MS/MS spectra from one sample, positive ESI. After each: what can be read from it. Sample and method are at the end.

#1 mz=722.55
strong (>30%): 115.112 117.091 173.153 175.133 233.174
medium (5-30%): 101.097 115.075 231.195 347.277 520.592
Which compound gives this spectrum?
By mass alone: 117.091 C6H13O2+, 115.112 C7H15O+, 101.097 C6H13O+. Formula: undetermined. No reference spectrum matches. Retention time: 10.5 min.

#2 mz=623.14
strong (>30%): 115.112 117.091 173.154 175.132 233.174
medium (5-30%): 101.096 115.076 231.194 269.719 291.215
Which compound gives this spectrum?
By mass alone: 117.091 C6H13O2+, 115.112 C7H15O+, 115.076 C6H11O2+, 101.096 C6H13O+. Formula: undetermined. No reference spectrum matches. Retention time: 10.8 min.

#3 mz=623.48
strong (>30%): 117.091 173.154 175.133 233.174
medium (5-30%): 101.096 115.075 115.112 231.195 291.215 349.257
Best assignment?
By mass alone: 173.154 C10H21O2+, 117.091 C6H13O2+, 115.112 C7H15O+, 115.075 C6H11O2+, 101.096 C6H13O+. Formula: undetermined. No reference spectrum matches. Retention time: 10.8 min.

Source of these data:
Organism or sample type: Homo sapiens
Acquired on: Q Exactive
This injection: material: feces; method: Q Exactive
Study: AMG SeedGrant
Tags: fecal, American gut, uk gut
Accession: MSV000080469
